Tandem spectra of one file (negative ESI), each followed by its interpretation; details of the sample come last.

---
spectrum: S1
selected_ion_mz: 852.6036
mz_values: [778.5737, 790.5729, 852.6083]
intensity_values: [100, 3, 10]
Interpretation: Probably PC O-38:5, C46H84NO7P, as [M+CH3COO]-. Estimated probability 0.78. RT = 40 s CE 30.
Fragment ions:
  m/z 852.6083 precursor
  m/z 778.5737 C45H81NO7P- (loss of C3H6O2)

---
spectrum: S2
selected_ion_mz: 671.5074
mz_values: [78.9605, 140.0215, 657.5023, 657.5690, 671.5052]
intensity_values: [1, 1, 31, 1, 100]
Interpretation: Probably SM 32:2;O2, C37H73N2O6P, as [M-H]-. Estimated probability 0.72. RT = 41 s CE 30.
Fragment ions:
  m/z 671.5052 precursor
  m/z 657.5023 C36H70N2O6P- (loss of CH2)

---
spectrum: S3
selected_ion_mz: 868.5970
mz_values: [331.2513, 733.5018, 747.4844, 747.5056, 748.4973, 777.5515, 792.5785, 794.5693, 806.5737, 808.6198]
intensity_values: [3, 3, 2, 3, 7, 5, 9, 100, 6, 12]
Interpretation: Tentative composition C48H87NO10P-. Estimated probability 0.82. RT = 42 s CE 30.
Fragment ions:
  m/z 794.5693 C45H81NO8P- (loss of C3H6O2)
  m/z 792.5785 C42H83NO10P- (loss of C6H4)

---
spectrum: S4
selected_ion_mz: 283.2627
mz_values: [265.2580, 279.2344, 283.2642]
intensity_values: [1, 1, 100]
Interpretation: Ion formula C18H35O2-; adduct and structure open. This scan alone may not settle the call. RT = 42 s CE 30.

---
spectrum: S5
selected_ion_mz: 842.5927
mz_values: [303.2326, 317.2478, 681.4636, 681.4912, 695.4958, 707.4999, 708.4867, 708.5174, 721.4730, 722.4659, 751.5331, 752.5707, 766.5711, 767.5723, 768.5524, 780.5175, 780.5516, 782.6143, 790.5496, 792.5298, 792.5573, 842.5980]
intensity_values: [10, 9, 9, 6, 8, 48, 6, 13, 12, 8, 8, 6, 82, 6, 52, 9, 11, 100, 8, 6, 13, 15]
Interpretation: Tentative composition C46H85NO10P-. Another ion of the same compound would help confirm this. Estimated probability 0.88. RT = 42 s CE 30.
Fragment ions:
  m/z 842.5980 precursor
  m/z 780.5516 C44H79NO8P- (loss of C2H6O2)
  m/z 780.5175 C43H75NO9P- (loss of C3H10O)
  m/z 768.5524 C43H79NO8P- (loss of C3H6O2)
  m/z 766.5711 C44H81NO7P- (loss of C2H4O3)
  m/z 707.4999 C41H72O7P-
  m/z 317.2478 C21H33O2-
  m/z 303.2326 C20H31O2-

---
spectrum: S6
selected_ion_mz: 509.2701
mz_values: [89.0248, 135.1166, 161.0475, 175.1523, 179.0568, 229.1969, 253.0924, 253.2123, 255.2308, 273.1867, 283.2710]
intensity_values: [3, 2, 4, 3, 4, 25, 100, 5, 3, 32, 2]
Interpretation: Probably MGMG 18:5, C27H42O9, as [M-H]-. Estimated probability 0.79. RT = 40 s CE 30.
Fragment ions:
  m/z 273.1867 C18H25O2-
  m/z 253.0924 C9H17O8-
  m/z 229.1969 C17H25-

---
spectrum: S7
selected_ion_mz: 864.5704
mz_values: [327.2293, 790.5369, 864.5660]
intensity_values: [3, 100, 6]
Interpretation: Probably PC 38:6, C46H80NO8P, as [M+CH3COO]-. Estimated probability 0.84. RT = 41 s CE 30.
Fragment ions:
  m/z 864.5660 precursor
  m/z 790.5369 C45H77NO8P- (loss of C3H6O2)

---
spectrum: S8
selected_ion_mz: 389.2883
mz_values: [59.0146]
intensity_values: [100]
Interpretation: Tentative composition C21H41O6-. This scan alone may not settle the call. Estimated probability 0.83. RT = 40 s CE 30.
Fragment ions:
  m/z 59.0146 C2H3O2-

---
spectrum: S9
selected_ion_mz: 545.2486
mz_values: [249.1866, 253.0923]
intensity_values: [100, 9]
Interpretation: Probably MGMG 18:5, C27H42O9, as [M+Cl]-. Another ion of the same compound would help confirm this. Estimated probability 0.74. RT = 41 s CE 30.
Fragment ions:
  m/z 253.0923 C9H17O8-
  m/z 249.1866 C16H25O2-

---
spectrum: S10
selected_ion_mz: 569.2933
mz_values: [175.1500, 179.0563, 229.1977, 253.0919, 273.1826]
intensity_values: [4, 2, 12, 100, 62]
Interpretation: A weak lead: MGMG 18:5, C27H42O9, [M+CH3COO]-. Estimated probability 0.57. RT = 40 s CE 30.
Fragment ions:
  m/z 253.0919 C9H17O8-
  m/z 229.1977 C17H25-
  m/z 175.1500 C13H19-

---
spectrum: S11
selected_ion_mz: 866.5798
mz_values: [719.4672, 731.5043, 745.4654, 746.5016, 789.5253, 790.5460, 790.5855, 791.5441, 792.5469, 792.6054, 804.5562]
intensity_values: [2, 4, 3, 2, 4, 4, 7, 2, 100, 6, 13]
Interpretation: Probably PC 38:6, C46H80NO8P, as [M+CH3COO]-. What was isolated is the M+2 isotope of that ion. Estimated probability 0.73. RT = 41 s CE 30.

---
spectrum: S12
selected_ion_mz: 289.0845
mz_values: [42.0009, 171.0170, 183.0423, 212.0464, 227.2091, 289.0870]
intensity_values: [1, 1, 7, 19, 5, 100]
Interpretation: Formula candidates: C11H17N2O5S- (71% of fragment height). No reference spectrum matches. RT = 43 s CE 30.

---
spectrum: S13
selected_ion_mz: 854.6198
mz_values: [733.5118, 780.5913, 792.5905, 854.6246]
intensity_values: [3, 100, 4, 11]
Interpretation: Likely formula C46H86NO7P ([M+CH3COO]-, ion C48H89NO9P-). Class: Glycerophospholipids. Estimated probability 0.84. RT = 41 s CE 30.

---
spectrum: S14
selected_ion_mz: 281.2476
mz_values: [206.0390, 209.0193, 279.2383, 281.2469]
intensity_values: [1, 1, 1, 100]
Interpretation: Tentative composition C18H33O2-. RT = 44 s CE 30.

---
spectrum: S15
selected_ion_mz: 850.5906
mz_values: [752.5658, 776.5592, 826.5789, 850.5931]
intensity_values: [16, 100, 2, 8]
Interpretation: Probably PC O-38:6, C46H82NO7P, as [M+CH3COO]-. Estimated probability 0.88. RT = 40 s CE 30.

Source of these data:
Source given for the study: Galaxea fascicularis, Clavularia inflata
MS platform: ABI Sciex 6600 TripleTOF
This injection: treatment: heat stress (33 °C); time: 72 h; material: whole coral holobiont; method: HILIC, negative mode; chromatography: HILIC; ACQUITY UPLC BEH Amide (100 x 2.1mm,1.7um)
Dataset: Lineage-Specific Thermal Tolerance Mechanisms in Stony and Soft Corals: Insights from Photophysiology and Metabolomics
